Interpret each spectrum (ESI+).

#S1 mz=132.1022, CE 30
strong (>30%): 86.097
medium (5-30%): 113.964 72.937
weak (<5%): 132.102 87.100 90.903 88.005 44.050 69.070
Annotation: Tentatively Isoleucine, CCC(C)C(N)C(=O)O or a related isomer (C6H13NO2, [M+H]+). Class: Carboxylic acids and derivatives. The spectrum may be mixed. Eluted at 1.6 min.
Peaks: 86.097 C5H12N+ (loss of CH2O2); 132.102 precursor
Ranked candidates for C6H13NO2 [M+H]+: Isoleucine, CCC(C)C(N)C(=O)O: 0.60; Leucine, CC(C)CC(N)C(=O)O: 0.06; not listed: 0.34

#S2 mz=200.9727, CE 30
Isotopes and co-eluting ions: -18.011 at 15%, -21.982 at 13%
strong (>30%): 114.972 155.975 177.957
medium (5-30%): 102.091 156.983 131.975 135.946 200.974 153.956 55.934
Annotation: Reads as inorganic or metal-containing ion. Eluted at 1.6 min.

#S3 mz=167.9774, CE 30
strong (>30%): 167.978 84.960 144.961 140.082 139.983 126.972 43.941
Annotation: Reads as inorganic or metal-containing ion. Eluted at 1.6 min.

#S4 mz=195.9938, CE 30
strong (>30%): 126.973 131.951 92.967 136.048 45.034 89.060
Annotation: Reads as inorganic or metal-containing ion. A better scan would help confirm this. Eluted at 1.6 min.

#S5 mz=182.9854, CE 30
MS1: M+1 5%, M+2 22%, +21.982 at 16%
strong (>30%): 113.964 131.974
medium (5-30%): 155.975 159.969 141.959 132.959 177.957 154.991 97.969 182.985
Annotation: Reads as inorganic or metal-containing ion. Eluted at 1.6 min.

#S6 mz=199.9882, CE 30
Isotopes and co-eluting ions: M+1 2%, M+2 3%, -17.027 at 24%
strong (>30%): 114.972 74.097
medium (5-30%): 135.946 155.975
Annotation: Reads as metal adduct ion. Eluted at 1.6 min.

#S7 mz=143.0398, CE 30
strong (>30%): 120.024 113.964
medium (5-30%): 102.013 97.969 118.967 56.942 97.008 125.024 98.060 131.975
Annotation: Fragments with one fitting formula: 98.060 C5H8NO+. Formula: undetermined. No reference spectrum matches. The spectrum may be mixed. Eluted at 1.6 min.

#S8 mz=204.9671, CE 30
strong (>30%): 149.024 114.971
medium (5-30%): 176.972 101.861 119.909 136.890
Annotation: Reads as inorganic or metal-containing ion. A better scan would help confirm this. The spectrum may be mixed. Eluted at 1.6 min.

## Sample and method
Mass spectrometer: Thermo Orbitrap Exploris 120
This injection: strain: isolate D73; treatment: psychrophilic isolate inoculated, 6.5 C for 10 days; material: sterilized milk culture; method: positive ion mode; group: psychrophile; chromatography: Reversed phase; ACQUITY UPLC HSS T3 (150 x 2.1mm,1.8um)
Data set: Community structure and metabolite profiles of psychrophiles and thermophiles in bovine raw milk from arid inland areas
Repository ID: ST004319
